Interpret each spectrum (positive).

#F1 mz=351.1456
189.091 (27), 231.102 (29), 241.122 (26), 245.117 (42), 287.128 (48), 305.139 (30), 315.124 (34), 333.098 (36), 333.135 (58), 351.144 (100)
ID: Tentative composition C18H23O7+. Confidence 0.67. Eluted at 3.3 min.
Peaks: 189.091 C12H13O2+ | 231.102 C14H15O3+ | 241.122 C16H17O2+ | 245.117 C15H17O3+ | 287.128 C17H19O4+ (CH2O2 + H2O lost) | 305.139 C17H21O5+ (CH2O2 lost) | 315.124 C18H19O5+ (2 H2O lost) | 333.135 C18H21O6+ (H2O lost) | 351.144 C18H23O7+ (precursor)

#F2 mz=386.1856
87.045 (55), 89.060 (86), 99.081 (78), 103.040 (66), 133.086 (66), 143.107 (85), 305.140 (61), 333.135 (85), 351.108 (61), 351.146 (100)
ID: Fragments with one fitting formula: 103.040 C4H7O3+, 99.081 C6H11O+, 89.060 C4H9O2+, 87.045 C4H7O2+. Eluted at 3.3 min.

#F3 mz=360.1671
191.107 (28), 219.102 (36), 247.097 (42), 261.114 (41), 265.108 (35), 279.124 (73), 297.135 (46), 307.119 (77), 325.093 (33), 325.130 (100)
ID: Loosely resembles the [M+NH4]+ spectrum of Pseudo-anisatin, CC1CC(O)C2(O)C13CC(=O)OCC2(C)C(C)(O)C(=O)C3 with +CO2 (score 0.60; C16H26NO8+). Candidate ion formulas, none certain: C16H26NO8+ (score 0.26, explains 82%). Eluted at 3.4 min.

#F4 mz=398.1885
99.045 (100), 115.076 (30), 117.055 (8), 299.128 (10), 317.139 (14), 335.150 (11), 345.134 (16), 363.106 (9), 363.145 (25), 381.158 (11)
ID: Fragments with one fitting formula: 117.055 C5H9O3+, 99.045 C5H7O2+. Eluted at 3.4 min.

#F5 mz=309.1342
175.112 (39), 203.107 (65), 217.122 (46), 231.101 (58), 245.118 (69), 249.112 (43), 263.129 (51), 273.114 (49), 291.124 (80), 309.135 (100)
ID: C16H21O6+; most likely C16H20O6 as [M+H]+. No structure assigned. Confidence 0.78. Eluted at 3.4 min.
Peaks: 175.112 C12H15O+ | 203.107 C13H15O2+ | 217.122 C14H17O2+ (C2H4O4 lost) | 231.101 C14H15O3+ (C2H6O3 lost) | 245.118 C15H17O3+ (CH2O2 + H2O lost) | 249.112 C14H17O4+ (C2H4O2 lost) | 263.129 C15H19O4+ (CH2O2 lost) | 273.114 C16H17O4+ (2 H2O lost) | 291.124 C16H19O5+ (H2O lost) | 309.135 C16H21O6+ (precursor)

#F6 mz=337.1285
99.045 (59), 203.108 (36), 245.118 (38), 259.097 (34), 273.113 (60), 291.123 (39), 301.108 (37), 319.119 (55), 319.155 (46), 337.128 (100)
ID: Ion formula C17H21O7+; adduct and structure open. This scan alone may not settle the call. Confidence 0.97. Eluted at 3.4 min.
Peaks: 99.045 C5H7O2+ | 203.108 C13H15O2+ | 245.118 C15H17O3+ (C2H4O4 lost) | 259.097 C15H15O4+ (C2H6O3 lost) | 273.113 C16H17O4+ (CH2O2 + H2O lost) | 291.123 C16H19O5+ (CH2O2 lost) | 301.108 C17H17O5+ (2 H2O lost) | 319.119 C17H19O6+ (H2O lost) | 337.128 C17H21O7+ (precursor)

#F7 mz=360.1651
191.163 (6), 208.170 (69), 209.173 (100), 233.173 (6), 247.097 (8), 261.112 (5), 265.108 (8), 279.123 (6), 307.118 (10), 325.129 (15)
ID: Ion formula C16H26NO8+; adduct and structure open. Eluted at 3.4 min.

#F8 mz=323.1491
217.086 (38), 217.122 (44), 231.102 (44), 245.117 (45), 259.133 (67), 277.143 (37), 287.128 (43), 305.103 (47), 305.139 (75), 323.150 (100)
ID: C17H23O6+; most likely C17H22O6 as [M+H]+. No structure assigned. Confidence 0.83. Eluted at 3.5 min.
Peaks: 217.086 C13H13O3+ | 231.102 C14H15O3+ (C3H8O3 lost) | 259.133 C16H19O3+ (CH2O2 + H2O lost) | 287.128 C17H19O4+ (2 H2O lost) | 305.139 C17H21O5+ (H2O lost) | 323.150 C17H23O6+ (precursor)

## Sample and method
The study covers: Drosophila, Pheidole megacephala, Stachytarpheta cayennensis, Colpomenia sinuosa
Acquired on: Q Exactive
Preparation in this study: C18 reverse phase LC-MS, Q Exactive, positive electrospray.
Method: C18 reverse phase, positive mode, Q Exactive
Latitude and longitude as deposited: 21.59 N, 157.96 W
Material: seawater dissolved organic matter
Extract: methanol (100%)
Data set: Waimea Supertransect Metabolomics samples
